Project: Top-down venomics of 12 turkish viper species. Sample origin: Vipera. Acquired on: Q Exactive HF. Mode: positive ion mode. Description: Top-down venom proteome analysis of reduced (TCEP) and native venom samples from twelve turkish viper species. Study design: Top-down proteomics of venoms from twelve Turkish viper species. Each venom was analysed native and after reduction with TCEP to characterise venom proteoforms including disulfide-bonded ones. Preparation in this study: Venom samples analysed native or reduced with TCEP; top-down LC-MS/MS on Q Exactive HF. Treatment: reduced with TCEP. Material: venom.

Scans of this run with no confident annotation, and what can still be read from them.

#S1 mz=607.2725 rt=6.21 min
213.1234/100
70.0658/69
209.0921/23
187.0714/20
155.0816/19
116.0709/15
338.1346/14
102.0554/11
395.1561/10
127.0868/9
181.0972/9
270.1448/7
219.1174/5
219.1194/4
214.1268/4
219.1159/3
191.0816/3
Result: Fragments with one fitting formula: 155.0816 C7H11N2O2+, 127.0868 C6H11N2O+, 116.0709 C5H10NO2+, 102.0554 C4H8NO2+, 70.0658 C4H8N+. Often a marker: 70.0658 (proline immonium); isomers are possible.

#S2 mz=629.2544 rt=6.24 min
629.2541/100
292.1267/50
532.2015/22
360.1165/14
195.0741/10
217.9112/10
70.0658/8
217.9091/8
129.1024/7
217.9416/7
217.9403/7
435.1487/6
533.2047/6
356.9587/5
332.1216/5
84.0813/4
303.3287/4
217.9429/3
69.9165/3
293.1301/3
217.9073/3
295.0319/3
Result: Fragments with one fitting formula: 84.0813 C5H10N+, 70.0658 C4H8N+. Often a marker: 70.0658 (proline immonium); isomers are possible.

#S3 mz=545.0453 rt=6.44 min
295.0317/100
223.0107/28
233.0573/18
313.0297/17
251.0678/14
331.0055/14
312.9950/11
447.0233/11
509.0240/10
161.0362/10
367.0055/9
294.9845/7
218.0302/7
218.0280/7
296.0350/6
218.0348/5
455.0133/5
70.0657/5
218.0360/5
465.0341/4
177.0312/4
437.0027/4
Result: No annotation.
